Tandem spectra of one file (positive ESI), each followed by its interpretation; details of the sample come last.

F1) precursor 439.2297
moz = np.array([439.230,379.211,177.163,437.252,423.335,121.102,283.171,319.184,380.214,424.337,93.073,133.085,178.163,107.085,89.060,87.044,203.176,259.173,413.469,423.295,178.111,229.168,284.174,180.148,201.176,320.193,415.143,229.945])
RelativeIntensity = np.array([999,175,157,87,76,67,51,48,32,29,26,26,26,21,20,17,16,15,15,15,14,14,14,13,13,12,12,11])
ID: Tentative composition C21H36NaO8+. RT = 6.0 min

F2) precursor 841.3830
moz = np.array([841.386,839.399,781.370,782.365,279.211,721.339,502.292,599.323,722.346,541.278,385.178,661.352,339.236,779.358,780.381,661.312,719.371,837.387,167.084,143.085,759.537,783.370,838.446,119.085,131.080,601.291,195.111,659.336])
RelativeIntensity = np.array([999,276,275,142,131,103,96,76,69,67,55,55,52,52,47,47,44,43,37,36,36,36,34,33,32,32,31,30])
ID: Tentative composition C39H62NaO18+. Another ion of the same compound would help confirm this. Confidence 0.69. RT = 6.1 min.
Assigned peaks: 119.085: C9H11+ | 143.085: C11H11+ | 167.084: C13H11+ | 279.211: C21H27+ | 339.236: C16H35O7+ | 541.278: C29H42NaO8+ | 659.336: C34H52NaO11+ | 661.352: C34H54NaO11+ | 719.371: C31H59O18+ | 782.365: C37H59NaO16+• | 841.386: precursor

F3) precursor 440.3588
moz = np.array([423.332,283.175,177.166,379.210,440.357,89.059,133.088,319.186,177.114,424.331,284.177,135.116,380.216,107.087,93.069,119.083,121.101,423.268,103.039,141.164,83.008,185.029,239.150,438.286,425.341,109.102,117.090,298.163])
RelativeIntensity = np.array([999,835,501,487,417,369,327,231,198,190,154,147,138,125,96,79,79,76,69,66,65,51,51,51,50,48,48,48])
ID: Tentative composition C22H50NO7+. A better scan would help confirm this. Confidence 0.74. RT = 6.0 min.
Assigned peaks: 89.059: C4H9O2+ | 93.069: C7H9+ | 103.039: C4H7O3+ | 109.102: C8H13+ | 117.090: C6H13O2+ | 121.101: C9H13+ | 135.116: C10H15+ | 141.164: C10H21+ | 177.114: C11H15NO+• | 283.175: C12H27O7+ | 423.332: C22H47O7+ | 440.357: precursor

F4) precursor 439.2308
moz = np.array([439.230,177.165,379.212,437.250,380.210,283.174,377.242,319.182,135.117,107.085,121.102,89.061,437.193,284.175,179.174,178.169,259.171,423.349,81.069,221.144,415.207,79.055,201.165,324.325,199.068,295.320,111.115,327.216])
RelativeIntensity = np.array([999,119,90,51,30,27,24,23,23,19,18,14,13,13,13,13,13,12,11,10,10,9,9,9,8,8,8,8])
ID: Tentative composition C21H36NaO8+. RT = 6.0 min

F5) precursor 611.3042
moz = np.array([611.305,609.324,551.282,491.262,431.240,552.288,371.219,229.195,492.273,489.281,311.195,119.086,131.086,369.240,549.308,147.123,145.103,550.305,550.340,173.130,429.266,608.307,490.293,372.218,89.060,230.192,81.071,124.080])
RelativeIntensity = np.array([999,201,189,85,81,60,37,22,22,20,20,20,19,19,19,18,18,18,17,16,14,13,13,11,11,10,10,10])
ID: Tentative composition C29H48NaO12+. A better scan would help confirm this. Confidence 0.80. RT = 6.1 min.
Assigned peaks: 81.071: C6H9+ | 89.060: C4H9O2+ | 119.086: C9H11+ | 131.086: C10H11+ | 229.195: C17H25+ | 369.240: C22H34NaO3+ | 371.219: C21H32NaO4+ | 431.240: C23H36NaO6+ | 492.273: C27H40O8+• | 551.282: C27H44NaO10+ | 611.305: precursor

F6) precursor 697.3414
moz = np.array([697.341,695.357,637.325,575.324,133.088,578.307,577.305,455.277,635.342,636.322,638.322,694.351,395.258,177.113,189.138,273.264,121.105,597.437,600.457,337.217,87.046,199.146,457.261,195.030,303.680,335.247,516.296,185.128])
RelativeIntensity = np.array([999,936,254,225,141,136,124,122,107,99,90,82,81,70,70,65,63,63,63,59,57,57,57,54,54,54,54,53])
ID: Tentative composition C33H54NaO14+. A better scan would help confirm this. RT = 6.0 min

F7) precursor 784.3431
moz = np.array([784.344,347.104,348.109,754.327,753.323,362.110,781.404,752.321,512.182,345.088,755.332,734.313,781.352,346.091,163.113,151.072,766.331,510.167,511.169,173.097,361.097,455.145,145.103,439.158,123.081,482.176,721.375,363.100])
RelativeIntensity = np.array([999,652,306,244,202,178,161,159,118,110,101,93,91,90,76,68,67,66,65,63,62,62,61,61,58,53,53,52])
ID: Tentative composition C43H50N3O11+. Likely class: Macrolactams. Confidence 0.58. RT = 6.1 min.
Chance of each structure for C43H49N3O11 [M+H]+: COC1C=COC2(C)Oc3c(C)c(=O)c4c(O)c(c5[nH]c6ccccc6nc5c4c3C2=O)NC(=O)C(C)=CC=CC(C)C(O)C(C)C(O)C(C)C(OC(C)=O)C1C (0.21) | COC1C=COC2(C)Oc3c(C)c(O)c4c(c3C2=O)-c2nc3cc(C)ccn3c2C(=NC(=O)C(C)=CC=CC(C)C(O)C(C)C(O)C(C)C(OC(C)=O)C1C)C4=O (0.12) | COC1C=COC2(C)Oc3c(C)c(O)c4c(O)c(c5c(nc6cc(C)ccn65)c4c3C2=O)NC(=O)C(C)=CC=CC(C)C(O)C(C)C(=O)C(C)C(OC(C)=O)C1C (0.08) | C=C1C(OC)C=COC2(C)Oc3c(C)c(O)c4c(O)c(c5c(nc6cc(C)ccn65)c4c3C2=O)NC(=O)C(C)=CC=CC(C)C(O)C(C)C(O)C(C)C1OC(C)=O (0.04) | C=c1ccn2c(c1)[nH]c1c3c4c5c(C)c(=O)c3c(O)c(c12)=NC(=O)C(C)=CC=CC(C)C(O)C(C)C(O)C(C)C(OC(C)=O)C(C)C(OC)C=COC(C)(O5)C4=O (0.04) | something else (0.51)
Assigned peaks: 123.081: C8H11O+ | 173.097: C12H13O+ | 346.091: C17H16NO7+ | 361.097: C24H13N2O2+ | 363.100: C25H15O3+ | 439.158: C21H27O10+ | 455.145: C23H23N2O8+ | 482.176: C21H28N3O10+ | 510.167: C29H24N3O6+ | 511.169: C26H27N2O9+ | 512.182: C29H26N3O6+ | 752.321: C42H46N3O10+ | 753.323: C42H47N3O10+• | 754.327: C42H48N3O10+ | 766.331: C43H48N3O10+ | 784.344: precursor

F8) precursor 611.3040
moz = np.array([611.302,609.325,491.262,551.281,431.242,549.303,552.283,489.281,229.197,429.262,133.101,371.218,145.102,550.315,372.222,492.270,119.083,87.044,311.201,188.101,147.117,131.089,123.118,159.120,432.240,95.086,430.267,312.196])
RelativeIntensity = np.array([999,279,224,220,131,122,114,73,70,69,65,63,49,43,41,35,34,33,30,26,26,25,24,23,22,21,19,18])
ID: Tentative composition C29H48NaO12+. A better scan would help confirm this. Confidence 0.82. RT = 6.0 min.
Assigned peaks: 87.044: C4H7O2+ | 95.086: C7H11+ | 147.117: C11H15+ | 311.201: C21H27O2+ | 371.218: C21H32NaO4+ | 431.242: C23H36NaO6+ | 549.303: C28H46NaO9+ | 551.281: C27H44NaO10+ | 611.302: precursor

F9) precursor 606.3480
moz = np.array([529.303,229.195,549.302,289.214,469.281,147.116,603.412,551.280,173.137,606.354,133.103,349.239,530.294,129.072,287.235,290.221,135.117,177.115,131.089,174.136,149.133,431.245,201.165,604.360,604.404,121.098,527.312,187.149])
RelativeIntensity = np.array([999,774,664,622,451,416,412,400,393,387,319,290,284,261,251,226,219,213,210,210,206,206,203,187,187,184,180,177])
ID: Tentative composition C29H52NO12+. A better scan would help confirm this. RT = 6.1 min

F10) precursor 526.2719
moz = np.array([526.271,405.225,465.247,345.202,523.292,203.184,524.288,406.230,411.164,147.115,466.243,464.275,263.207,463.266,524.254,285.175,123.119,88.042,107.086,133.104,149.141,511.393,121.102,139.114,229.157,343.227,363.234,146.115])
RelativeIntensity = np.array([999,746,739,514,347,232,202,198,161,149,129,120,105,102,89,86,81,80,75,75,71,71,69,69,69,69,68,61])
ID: By mass alone: 107.086 C8H11+. RT = 5.9 min

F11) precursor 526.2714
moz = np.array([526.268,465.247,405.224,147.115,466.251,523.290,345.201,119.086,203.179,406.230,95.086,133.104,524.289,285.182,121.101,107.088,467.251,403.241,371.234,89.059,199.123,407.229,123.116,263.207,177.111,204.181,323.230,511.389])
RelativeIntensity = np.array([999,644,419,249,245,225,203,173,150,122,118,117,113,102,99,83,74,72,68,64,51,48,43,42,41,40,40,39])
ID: By mass alone: 123.116 C9H15+, 121.101 C9H13+, 119.086 C9H11+, 95.086 C7H11+, 89.059 C4H9O2+. RT = 6.0 min

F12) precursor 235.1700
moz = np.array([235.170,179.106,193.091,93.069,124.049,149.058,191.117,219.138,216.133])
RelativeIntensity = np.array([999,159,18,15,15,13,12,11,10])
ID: C15H23O2+; most likely C15H22O2 as [M+H]+. No structure assigned. Confidence 0.71. RT = 6.0 min.
Chance of each structure for C15H22O2 [M+H]+: butan-2-yl 4-tert-butylbenzoate, CCC(C)OC(=O)c1ccc(C(C)(C)C)cc1 (0.12) | something else (0.88)
Assigned peaks: 93.069: C7H9+ | 179.106: C11H15O2+ | 219.138: C14H19O2+ | 235.170: precursor

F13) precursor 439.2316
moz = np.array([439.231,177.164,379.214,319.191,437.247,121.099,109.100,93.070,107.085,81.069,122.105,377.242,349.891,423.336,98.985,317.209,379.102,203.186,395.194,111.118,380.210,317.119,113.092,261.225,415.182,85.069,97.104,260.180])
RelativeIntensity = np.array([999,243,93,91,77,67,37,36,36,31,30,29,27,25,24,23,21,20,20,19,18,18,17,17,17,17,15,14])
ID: Tentative composition C21H36NaO8+. A better scan would help confirm this. Confidence 0.86. RT = 6.0 min.
Assigned peaks: 81.069: C6H9+ | 93.070: C7H9+ | 107.085: C8H11+ | 177.164: C13H21+ | 317.119: C12H22NaO8+ | 319.191: C19H27O4+ | 439.231: precursor

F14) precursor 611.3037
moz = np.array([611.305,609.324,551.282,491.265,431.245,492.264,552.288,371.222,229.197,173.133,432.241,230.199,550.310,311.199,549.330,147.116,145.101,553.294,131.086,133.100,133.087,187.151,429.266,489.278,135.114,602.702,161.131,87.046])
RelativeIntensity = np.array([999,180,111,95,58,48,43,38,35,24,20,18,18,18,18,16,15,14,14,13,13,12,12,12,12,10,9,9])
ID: Tentative composition C29H48NaO12+. A better scan would help confirm this. RT = 6.0 min

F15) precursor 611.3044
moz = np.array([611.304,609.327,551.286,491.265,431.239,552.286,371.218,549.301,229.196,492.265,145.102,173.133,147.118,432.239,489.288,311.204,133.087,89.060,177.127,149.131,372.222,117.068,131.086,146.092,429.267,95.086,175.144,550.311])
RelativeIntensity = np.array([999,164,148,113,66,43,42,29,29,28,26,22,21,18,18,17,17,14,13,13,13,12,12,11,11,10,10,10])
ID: Tentative composition C29H48NaO12+. A better scan would help confirm this. Confidence 0.80. RT = 6.1 min.
Assigned peaks: 89.060: C4H9O2+ | 95.086: C7H11+ | 131.086: C10H11+ | 177.127: C12H17O+ | 229.196: C17H25+ | 311.204: C14H31O7+ | 371.218: C21H32NaO4+ | 429.267: C19H41O10+ | 431.239: C23H36NaO6+ | 489.288: C21H45O12+ | 491.265: C27H39O8+ | 549.301: C28H46NaO9+ | 551.286: C29H43O10+ | 611.304: precursor

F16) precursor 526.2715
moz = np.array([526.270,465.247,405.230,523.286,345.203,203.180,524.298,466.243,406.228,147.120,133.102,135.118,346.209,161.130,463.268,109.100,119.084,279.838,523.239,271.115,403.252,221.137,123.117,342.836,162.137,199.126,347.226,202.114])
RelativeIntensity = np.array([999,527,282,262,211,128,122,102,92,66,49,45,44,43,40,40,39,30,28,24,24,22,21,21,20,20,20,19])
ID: By mass alone: 109.100 C8H13+. RT = 5.9 min

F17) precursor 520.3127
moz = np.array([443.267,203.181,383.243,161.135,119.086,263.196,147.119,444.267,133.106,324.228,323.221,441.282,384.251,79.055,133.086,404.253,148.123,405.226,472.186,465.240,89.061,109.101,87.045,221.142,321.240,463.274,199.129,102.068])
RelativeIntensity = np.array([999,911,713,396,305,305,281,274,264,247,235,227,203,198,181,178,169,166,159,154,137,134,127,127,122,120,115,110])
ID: Tentative composition C25H46NO10+. A better scan would help confirm this. RT = 5.9 min

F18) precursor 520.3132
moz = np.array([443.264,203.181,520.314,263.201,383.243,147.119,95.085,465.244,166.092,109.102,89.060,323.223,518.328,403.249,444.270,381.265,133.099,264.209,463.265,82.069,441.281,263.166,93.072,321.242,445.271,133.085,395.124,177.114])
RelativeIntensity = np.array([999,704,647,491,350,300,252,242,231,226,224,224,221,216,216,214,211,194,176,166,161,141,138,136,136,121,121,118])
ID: Tentative composition C25H46NO10+. A better scan would help confirm this. Confidence 0.82. RT = 6.0 min.
Assigned peaks: 89.060: C4H9O2+ | 95.085: C7H11+ | 109.102: C8H13+ | 177.114: C11H15NO+• | 263.166: C19H21N+• | 263.201: C17H27O2+ | 264.209: C17H28O2+• | 321.242: C20H33O3+ | 323.223: C19H31O4+ | 381.265: C22H37O5+ | 383.243: C21H35O6+ | 403.249: C24H35O5+ | 441.281: C24H41O7+ | 443.264: C23H39O8+ | 520.314: precursor

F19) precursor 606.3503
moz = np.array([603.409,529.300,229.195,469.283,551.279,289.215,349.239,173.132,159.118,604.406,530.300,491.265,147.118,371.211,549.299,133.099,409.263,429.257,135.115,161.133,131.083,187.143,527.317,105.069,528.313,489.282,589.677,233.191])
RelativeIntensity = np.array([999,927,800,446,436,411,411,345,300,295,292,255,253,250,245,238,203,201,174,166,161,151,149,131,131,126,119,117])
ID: Tentative composition C29H52NO12+. A better scan would help confirm this. RT = 6.0 min

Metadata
Sample origin: Homo sapiens
Instrument: maXis impact HD
Extract: 90% ethanol-water
Material: stool (fecal swab)
Method: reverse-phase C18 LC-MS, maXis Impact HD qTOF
Study: American Gut Phase 1 - Metabolomics
Keywords: human, stool, fecal, metabolome
